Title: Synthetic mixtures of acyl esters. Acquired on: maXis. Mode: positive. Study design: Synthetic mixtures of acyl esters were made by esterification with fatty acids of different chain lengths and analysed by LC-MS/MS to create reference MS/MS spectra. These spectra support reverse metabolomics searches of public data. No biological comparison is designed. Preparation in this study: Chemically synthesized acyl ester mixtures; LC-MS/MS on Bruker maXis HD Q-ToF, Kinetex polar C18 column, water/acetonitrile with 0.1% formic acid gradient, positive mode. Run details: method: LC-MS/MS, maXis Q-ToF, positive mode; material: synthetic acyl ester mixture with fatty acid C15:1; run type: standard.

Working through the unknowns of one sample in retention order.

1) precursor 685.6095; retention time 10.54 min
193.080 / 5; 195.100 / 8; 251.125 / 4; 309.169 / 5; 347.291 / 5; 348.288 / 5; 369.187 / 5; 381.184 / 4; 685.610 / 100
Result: The ion is C43H82NaO4+. Another ion of the same compound would help confirm this.

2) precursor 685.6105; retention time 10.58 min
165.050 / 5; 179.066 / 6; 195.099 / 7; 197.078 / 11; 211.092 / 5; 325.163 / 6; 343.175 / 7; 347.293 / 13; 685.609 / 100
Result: Tentatively 2-hydroxy docosanoic acid-C23:1, CCCCCCCCC=CCCCCCCCCCCCCC(=O)OC(CCCCCCCCCCCCCCCCCC)C(=O)O or a related isomer (C43H82O4, [M+Na]+). Another ion of the same compound would help confirm this.
Peak assignments: 195.099 C9H16NaO3+; 197.078 C8H14NaO4+; 347.293 C23H39O2+; 685.609 C43H82NaO4+ (precursor)

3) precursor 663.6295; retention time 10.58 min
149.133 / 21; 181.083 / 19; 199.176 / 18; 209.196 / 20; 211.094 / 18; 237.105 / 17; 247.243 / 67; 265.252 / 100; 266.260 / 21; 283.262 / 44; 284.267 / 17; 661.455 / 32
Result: The ion is C43H83O4+.

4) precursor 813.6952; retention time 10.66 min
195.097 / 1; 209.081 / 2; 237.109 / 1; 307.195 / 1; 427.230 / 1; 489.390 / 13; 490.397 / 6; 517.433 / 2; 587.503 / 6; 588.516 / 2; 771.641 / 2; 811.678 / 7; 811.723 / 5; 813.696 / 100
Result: Ion formula probably C52H93O6+. A better scan would help confirm this.

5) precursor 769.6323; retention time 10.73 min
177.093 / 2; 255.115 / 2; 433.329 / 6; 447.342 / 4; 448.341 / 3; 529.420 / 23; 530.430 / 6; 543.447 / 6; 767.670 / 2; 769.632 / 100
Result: Ion formula probably C49H85O6+. A better scan would help confirm this.

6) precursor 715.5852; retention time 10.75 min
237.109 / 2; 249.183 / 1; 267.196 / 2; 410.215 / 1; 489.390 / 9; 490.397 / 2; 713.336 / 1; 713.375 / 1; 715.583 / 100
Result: Ion formula probably C43H80NaO6+.
Peak assignments: 237.109 C11H18NaO4+; 249.183 C16H25O2+; 715.583 C43H80NaO6+ (precursor)

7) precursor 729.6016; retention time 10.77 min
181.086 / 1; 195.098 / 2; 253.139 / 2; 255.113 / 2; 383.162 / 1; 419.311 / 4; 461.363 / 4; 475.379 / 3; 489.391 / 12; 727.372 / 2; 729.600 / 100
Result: Ion formula probably C46H81O6+. A better scan would help confirm this.

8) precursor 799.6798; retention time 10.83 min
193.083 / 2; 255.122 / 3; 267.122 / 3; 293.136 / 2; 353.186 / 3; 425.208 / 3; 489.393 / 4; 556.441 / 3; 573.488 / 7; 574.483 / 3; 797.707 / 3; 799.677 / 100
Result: Ion formula probably C51H91O6+.
